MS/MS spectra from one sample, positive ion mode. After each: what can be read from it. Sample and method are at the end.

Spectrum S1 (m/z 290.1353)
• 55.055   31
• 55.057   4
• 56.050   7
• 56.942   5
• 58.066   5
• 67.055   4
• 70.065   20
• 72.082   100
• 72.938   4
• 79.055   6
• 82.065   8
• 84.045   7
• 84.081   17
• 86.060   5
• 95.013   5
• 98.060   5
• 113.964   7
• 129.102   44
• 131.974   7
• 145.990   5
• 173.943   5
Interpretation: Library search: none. Formula: undetermined. Small ions: 129.102 C6H13N2O+, 98.060 C5H8NO+, 84.081 C5H10N+, 84.045 C4H6NO+, 82.065 C5H8N+, 79.055 C6H7+, 70.065 C4H8N+, 56.050 C3H6N+. Commonly read as 84.081 (lysine or pipecolate immonium), 70.065 (proline immonium), though other structures fit. Retention 76 s.

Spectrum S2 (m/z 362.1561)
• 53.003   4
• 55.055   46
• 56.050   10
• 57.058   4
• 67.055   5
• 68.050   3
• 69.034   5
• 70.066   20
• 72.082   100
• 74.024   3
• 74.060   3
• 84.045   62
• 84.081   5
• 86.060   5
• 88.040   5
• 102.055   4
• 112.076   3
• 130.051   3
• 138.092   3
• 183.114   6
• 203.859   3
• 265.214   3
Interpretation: Tentative composition C14H24N3O8+. The call may need more than this one scan. Retention 77 s.
Peak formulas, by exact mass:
183.114 C9H15N2O2+
88.040 C3H6NO2+
86.060 C4H8NO+
84.081 C5H10N+
84.045 C4H6NO+
72.082 C4H10N+
70.066 C4H8N+
69.034 C4H5O+
67.055 C5H7+
56.050 C3H6N+
55.055 C4H7+

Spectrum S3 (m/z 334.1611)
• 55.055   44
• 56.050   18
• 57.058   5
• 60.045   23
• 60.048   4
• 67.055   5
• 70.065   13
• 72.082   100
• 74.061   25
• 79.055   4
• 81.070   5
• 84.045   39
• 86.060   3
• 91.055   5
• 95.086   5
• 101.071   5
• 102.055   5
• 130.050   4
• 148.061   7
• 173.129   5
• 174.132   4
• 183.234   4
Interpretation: Tentative composition C13H24N3O7+. The call may need more than this one scan. Retention 76 s.
Possible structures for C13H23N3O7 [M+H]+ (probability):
Thr-Asp-Val, CC(C)C(NC(=O)C(CC(=O)O)NC(=O)C(N)C(C)O)C(=O)O (22%)
Thr-Val-Asp, CC(C)C(NC(=O)C(N)C(C)O)C(=O)NC(CC(=O)O)C(=O)O (3%)
other (75%)
Peak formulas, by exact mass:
173.129 C8H17N2O2+
148.061 C5H10NO4+
102.055 C4H8NO2+
101.071 C4H9N2O+
95.086 C7H11+
91.055 C7H7+
84.045 C4H6NO+
81.070 C6H9+
79.055 C6H7+
74.061 C3H8NO+
72.082 C4H10N+
70.065 C4H8N+
67.055 C5H7+
60.045 C2H6NO+
56.050 C3H6N+
55.055 C4H7+

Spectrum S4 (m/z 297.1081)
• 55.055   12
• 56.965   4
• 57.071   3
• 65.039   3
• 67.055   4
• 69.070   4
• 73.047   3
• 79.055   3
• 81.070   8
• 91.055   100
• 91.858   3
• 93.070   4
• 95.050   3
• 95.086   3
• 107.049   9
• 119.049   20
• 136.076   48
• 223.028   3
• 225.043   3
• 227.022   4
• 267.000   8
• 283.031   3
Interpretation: Tentatively Tyrosyl-Aspartate, NC(Cc1ccc(O)cc1)C(=O)NC(CC(=O)O)C(=O)O or a related isomer (C13H16N2O6, [M+H]+). Likely class: Carboxylic acids and derivatives. Retention 78 s.
Possible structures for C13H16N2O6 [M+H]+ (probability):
Tyrosyl-Aspartate, NC(Cc1ccc(O)cc1)C(=O)NC(CC(=O)O)C(=O)O (26%)
other (74%)
Peak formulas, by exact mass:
136.076 C8H10NO+
119.049 C8H7O+
107.049 C7H7O+
93.070 C7H9+
91.055 C7H7+
81.070 C6H9+
69.070 C5H9+
67.055 C5H7+
55.055 C4H7+

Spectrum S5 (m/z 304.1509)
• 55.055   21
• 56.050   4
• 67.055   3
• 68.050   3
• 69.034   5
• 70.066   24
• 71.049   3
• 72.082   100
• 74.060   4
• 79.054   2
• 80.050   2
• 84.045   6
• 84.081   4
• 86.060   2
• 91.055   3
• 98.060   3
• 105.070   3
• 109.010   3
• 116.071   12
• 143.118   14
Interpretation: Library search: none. Formula: undetermined. Small ions: 143.118 C7H15N2O+, 116.071 C5H10NO2+, 84.045 C4H6NO+. Retention 77 s.

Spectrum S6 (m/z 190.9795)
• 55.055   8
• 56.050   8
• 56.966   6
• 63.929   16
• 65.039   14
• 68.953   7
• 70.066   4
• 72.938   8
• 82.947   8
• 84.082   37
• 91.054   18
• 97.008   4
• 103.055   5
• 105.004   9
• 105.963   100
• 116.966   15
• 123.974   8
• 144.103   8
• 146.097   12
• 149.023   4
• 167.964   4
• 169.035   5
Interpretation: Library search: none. Formula: undetermined. Retention 78 s.

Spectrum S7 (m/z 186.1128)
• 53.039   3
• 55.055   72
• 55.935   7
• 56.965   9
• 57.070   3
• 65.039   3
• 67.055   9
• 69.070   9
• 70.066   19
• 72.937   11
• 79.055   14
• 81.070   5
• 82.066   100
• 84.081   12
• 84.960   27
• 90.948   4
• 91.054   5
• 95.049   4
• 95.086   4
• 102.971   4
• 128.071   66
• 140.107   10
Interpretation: C9H16NO3+; most likely C9H15NO3 as [M+H]+. No structure assigned. Retention 80 s.
Possible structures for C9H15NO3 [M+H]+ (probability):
CC(=O)CC(C)NC1CCOC1=O (in silico) (15%)
CC(=O)CCN1CCCC1C(=O)O (in silico) (3%)
other (82%)
Peak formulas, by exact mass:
140.107 C8H14NO+ (CH2O2 lost)
128.071 C6H10NO2+ (C3H6O lost)
95.086 C7H11+ (C2H5NO3 lost)
91.054 C7H7+ (C2H9NO3 lost)
84.081 C5H10N+
82.066 C5H8N+
81.070 C6H9+
79.055 C6H7+
70.066 C4H8N+
69.070 C5H9+
67.055 C5H7+
55.055 C4H7+

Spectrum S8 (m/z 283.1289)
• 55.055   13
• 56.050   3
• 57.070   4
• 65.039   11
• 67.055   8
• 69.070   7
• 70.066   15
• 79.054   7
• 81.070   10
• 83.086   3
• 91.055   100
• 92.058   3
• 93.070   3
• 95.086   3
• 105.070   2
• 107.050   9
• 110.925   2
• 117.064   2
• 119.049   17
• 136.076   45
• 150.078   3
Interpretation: C13H19N2O5+; most likely C13H18N2O5 as [M+H]+. No structure assigned. Likely class: Carboxylic acids and derivatives. Retention 76 s.
Peak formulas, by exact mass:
136.076 C8H10NO+
119.049 C8H7O+
107.050 C7H7O+
91.055 C7H7+
81.070 C6H9+
79.054 C6H7+
70.066 C4H8N+
69.070 C5H9+
67.055 C5H7+
65.039 C5H5+
55.055 C4H7+

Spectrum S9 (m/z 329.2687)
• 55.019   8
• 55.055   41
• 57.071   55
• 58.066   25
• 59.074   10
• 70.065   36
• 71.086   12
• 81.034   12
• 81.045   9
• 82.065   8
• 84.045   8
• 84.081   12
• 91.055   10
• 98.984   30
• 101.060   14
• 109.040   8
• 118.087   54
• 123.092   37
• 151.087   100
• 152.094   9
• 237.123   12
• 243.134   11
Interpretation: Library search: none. Formula: undetermined. Small ions: 123.092 C7H11N2+, 118.087 C5H12NO2+, 101.060 C5H9O2+, 91.055 C7H7+, 84.081 C5H10N+, 84.045 C4H6NO+, 82.065 C5H8N+, 81.045 C4H5N2+, 81.034 C5H5O+, 71.086 C5H11+, 70.065 C4H8N+, 58.066 C3H8N+, 55.055 C4H7+. Commonly read as 70.065 (proline immonium), though other structures fit. Retention 77 s.

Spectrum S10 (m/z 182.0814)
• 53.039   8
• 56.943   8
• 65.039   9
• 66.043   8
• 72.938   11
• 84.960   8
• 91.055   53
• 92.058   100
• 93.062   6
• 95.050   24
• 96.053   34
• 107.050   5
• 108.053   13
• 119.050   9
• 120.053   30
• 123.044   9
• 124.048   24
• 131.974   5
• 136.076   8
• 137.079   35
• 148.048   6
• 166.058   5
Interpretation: Ion formula C9H12NO3+; adduct and structure open. May be an in-source fragment. Much of the strong signal is not assigned to this ion. Retention 82 s.

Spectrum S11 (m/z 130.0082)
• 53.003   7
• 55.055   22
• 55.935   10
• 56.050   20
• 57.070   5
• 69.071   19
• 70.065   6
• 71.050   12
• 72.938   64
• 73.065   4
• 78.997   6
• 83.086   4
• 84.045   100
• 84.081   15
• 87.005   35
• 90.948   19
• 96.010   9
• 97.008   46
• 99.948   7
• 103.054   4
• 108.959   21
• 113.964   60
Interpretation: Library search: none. Formula: undetermined. Retention 78 s.

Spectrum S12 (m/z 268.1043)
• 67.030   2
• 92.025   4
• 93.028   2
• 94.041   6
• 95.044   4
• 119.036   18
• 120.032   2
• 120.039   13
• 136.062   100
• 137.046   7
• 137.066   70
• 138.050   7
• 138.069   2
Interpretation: [M+H]+ of C10H13N5O4; best candidate, uncertain: Adenosine, Nc1ncnc2c1ncn2C1OC(CO)C(O)C1O. Likely class: Purine nucleosides. Retention 83 s.
Possible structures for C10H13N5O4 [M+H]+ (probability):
Adenosine, Nc1ncnc2c1ncn2C1OC(CO)C(O)C1O (61%)
Nc1ncnc2c1ncn2C(CO)OC(C=O)CO (9%)
other (30%)
Peak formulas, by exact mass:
137.046 C5H5N4O+
136.062 C5H6N5+
119.036 C5H3N4+
94.041 C4H4N3+

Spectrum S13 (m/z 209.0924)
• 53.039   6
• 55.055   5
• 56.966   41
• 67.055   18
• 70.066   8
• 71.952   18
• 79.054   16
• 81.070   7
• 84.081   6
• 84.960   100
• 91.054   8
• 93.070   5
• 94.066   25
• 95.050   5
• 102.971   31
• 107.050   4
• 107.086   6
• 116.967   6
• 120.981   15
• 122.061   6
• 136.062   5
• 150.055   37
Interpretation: Tentative composition C10H13N2O3+. This ion alone may not settle the call. Much of the strong signal is not assigned to this ion. Retention 82 s.

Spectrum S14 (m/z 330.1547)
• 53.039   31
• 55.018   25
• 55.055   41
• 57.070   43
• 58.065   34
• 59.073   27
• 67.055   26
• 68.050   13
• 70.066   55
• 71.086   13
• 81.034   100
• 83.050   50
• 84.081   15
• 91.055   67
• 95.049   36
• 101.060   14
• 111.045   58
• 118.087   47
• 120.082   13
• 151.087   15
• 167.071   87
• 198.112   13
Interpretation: Tentative composition C15H24NO7+. Retention 79 s.
Peak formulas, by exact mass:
198.112 C10H16NO3+
167.071 C9H11O3+
120.082 C8H10N+
118.087 C5H12NO2+
111.045 C6H7O2+
101.060 C5H9O2+
95.049 C6H7O+
91.055 C7H7+
84.081 C5H10N+
83.050 C5H7O+
81.034 C5H5O+
71.086 C5H11+
70.066 C4H8N+
68.050 C4H6N+
67.055 C5H7+
58.065 C3H8N+
57.070 C4H9+
55.055 C4H7+
55.018 C3H3O+
53.039 C4H5+

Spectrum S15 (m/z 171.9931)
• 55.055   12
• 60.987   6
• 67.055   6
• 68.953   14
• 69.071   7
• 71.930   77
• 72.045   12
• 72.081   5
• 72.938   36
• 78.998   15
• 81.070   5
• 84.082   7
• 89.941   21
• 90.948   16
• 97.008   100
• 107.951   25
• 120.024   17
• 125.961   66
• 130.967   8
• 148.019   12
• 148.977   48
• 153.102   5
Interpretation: Likely inorganic or metal-containing ion. This scan alone may not settle the call. Retention 78 s.

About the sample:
Mass spectrometer: Thermo-Fisher Q-Orbitrap MS/MS
Preparation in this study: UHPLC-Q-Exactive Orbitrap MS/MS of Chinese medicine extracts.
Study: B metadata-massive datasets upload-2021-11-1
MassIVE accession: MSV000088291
